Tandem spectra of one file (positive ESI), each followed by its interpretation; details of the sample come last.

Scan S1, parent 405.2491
strong (>30%): 137.0456 [C5H5N4O+] 405.2498 [precursor]
medium (5-30%): 387.2373
weak (<5%): 125.0966
Which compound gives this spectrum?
C21H33N4O4+; most likely C21H32N4O4 as [M+H]+. No structure assigned. Confidence 0.81. Retention time: 570 s.
Candidates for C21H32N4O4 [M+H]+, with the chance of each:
  O=C(O)CCCCCCCCCCCCCCC(=O)n1cnc2c(=O)[nH]cnc21 (in silico), p=7%
  CCCCCCC(C(=O)CCCCCCCC(=O)O)n1cnc2c(=O)[nH]cnc21 (in silico), p=3%
  other, p=90%

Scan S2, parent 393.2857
strong (>30%): 376.2591 [C21H34N3O3+]
medium (5-30%): 209.1281 [C11H17N2O2+] 292.2018 [C16H26N3O2+] 302.1865 [C19H26O3+•]
Identity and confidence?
[M+NH4]+ of C21H33N3O3; best candidate, uncertain: CC(C)(C)C(=O)Nc1cc(NC(=O)C(C)(C)C)cc(NC(=O)C(C)(C)C)c1. Class: Benzene and substituted derivatives. Confidence 0.65. Retention time: 624 s.
Candidates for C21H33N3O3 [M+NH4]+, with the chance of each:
  CC(C)(C)C(=O)Nc1cc(NC(=O)C(C)(C)C)cc(NC(=O)C(C)(C)C)c1, p=65%
  N-[3,5-bis(2-methylbutanoylamino)phenyl]-2-methylbutanamide, CCC(C)C(=O)Nc1cc(NC(=O)C(C)CC)cc(NC(=O)C(C)CC)c1, p=5%
  other, p=30%

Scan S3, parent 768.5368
strong (>30%): 376.2591 [C21H34N3O3+] 393.2853 [C21H37N4O3+] 398.2408
What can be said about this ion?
Ion formula probably C42H70N7O6+. This ion alone may not settle the call. Confidence 0.73. Retention time: 627 s.

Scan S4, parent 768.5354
strong (>30%): 376.2598 [C21H34N3O3+] 393.2859 [C21H37N4O3+] 398.2418
Annotation?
Ion formula probably C42H70N7O6+. This ion alone may not settle the call. Confidence 0.62. Retention time: 628 s.

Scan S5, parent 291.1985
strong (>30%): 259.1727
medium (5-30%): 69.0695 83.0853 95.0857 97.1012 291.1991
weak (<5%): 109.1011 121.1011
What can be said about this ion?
Neutral losses: CH4O to 259.1727. Formula candidates: C15H31O3S+ (score 0.77, explains 100%). Top candidate: [M+H]+ of C15H30O3S. If C15H31O3S+: main product ions: 259.1727 C14H27O2S+, 121.1011 C9H13+, 109.1011 C8H13+, 97.1012 C7H13+, 95.0857 C7H11+, 83.0853 C6H11+, 69.0695 C5H9+. Retention time: 667 s.

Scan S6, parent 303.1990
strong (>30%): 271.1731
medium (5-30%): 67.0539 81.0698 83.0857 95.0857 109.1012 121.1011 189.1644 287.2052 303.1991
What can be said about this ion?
Neutral losses: CH4O to 271.1731. Formula candidates: C16H31O3S+ (score 0.54, explains 92%). If C16H31O3S+: fragments: 271.1731 C15H27O2S+, 189.1644 C14H21+, 121.1011 C9H13+, 109.1012 C8H13+, 95.0857 C7H11+, 83.0857 C6H11+, 81.0698 C6H9+, 67.0539 C5H7+. Retention time: 671 s.

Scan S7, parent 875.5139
strong (>30%): 297.2419 [C18H33O3+] 438.2602 [C20H41NO7P+]
medium (5-30%): 266.2470 [C17H32NO+] 875.5127 [precursor]
weak (<5%): 155.0099 198.0523 216.0623 [C5H15NO6P+] 377.2071 420.2515
Annotation?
Ion formula probably C40H81N2O14P2+. Class: Glycerophospholipids. Confidence 0.85. Retention time: 678 s.

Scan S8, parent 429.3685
strong (>30%): 116.0707 [C5H10NO2+] 429.3689 [precursor]
medium (5-30%): 70.0648 [C4H8N+] 112.0756 [C6H10NO+]
weak (<5%): 88.0758 [C4H10NO+]
Best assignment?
C24H49N2O4+; most likely C24H48N2O4 as [M+H]+. No structure assigned. Confidence 0.73. Retention time: 704 s.
Candidates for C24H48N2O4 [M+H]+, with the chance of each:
  CCCCCCCCCCCCCCCCC(O)CC(=O)NC(CCCN)C(=O)O (in silico), p=13%
  CCCCCCCCCCCCCCCCOC(=O)CN(C)CCN(C)CC(=O)O, p=3%
  other, p=84%

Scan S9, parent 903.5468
strong (>30%): 311.2585 [C19H35O3+] 452.2775
medium (5-30%): 280.2637 [C18H34NO+] 312.2617 434.2668 [C21H41NO6P+] 453.2802 903.5444 [precursor]
weak (<5%): 216.0633 [C5H15NO6P+] 391.2247 454.2823
What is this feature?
Ion formula probably C42H85N2O14P2+. Class: Glycerophospholipids. Confidence 0.82. Retention time: 712 s.

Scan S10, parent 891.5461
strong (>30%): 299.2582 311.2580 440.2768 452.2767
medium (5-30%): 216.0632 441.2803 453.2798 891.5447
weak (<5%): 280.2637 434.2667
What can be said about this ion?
Ion formula probably C41H76N7O14+. What was isolated is the M+1 isotope of that ion. Confidence 0.63. Retention time: 726 s.

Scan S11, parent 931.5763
strong (>30%): 325.2738 [C20H37O3+] 466.2925 [C22H45NO7P+]
medium (5-30%): 294.2797 [C19H36NO+] 326.2772 467.2959 931.5757 [precursor]
weak (<5%): 155.0108 216.0634 [C5H15NO6P+] 405.2404 448.2823 [C22H43NO6P+]
Best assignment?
Ion formula probably C44H89N2O14P2+. Class: Glycerophospholipids. Confidence 0.81. Retention time: 745 s.

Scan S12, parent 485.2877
strong (>30%): 313.2740 [C19H37O3+]
medium (5-30%): 98.9844 [H4O4P+] 155.0103 [C3H8O5P+] 449.2677 [C22H42O7P+]
weak (<5%): 81.0695 [C6H9+]
What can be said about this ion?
A weak lead: LPG 16:0, C22H45O9P, [M+H]+. Confidence 0.70. Retention time: 751 s.

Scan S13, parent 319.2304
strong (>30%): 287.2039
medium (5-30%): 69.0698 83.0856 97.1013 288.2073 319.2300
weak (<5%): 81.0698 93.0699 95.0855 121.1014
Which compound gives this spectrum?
Neutral losses: CH4O to 287.2039. Formula candidates: C17H35O3S+ (score 0.87, explains 86%). Top candidate: [M+H]+ of C17H34O3S. If C17H35O3S+: fragment formulas: 287.2039 C16H31O2S+, 97.1013 C7H13+, 95.0855 C7H11+, 83.0856 C6H11+, 81.0698 C6H9+, 69.0698 C5H9+. Retention time: 774 s.

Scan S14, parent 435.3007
strong (>30%): 118.0863 [C5H12NO2+] 235.1232 [C16H15N2+] 435.3001 [precursor]
medium (5-30%): 318.2433 [C20H32NO2+] 433.2849
weak (<5%): 142.0640
What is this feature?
C28H39N2O2+; most likely C28H38N2O2 as [M+H]+. No structure assigned. Confidence 0.72. Retention time: 776 s.
Candidates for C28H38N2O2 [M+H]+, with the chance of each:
  butoprozine, CCCCN(CCCC)CCCOc1ccc(C(=O)c2c(CC)cc3ccccn23)cc1, p=11%
  other, p=89%

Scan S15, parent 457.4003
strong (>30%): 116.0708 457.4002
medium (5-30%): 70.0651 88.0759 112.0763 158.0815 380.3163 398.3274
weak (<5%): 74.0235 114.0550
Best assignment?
Formula candidates: C26H53N2O4+ (score 0.78, explains 92%). Top candidate: [M+H]+ of C26H52N2O4. If C26H53N2O4+: peaks explained: 398.3274 C23H44NO4+, 380.3163 C23H42NO3+, 158.0815 C7H12NO3+, 116.0708 C5H10NO2+, 114.0550 C5H8NO2+, 112.0763 C6H10NO+, 88.0759 C4H10NO+, 74.0235 C2H4NO2+, 70.0651 C4H8N+. Retention time: 779 s.

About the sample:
Organism or sample type: Vibrio
Acquired on: impact II
Medium: agar
Strain: Of7-H2
Extract: Lyophilized
Project: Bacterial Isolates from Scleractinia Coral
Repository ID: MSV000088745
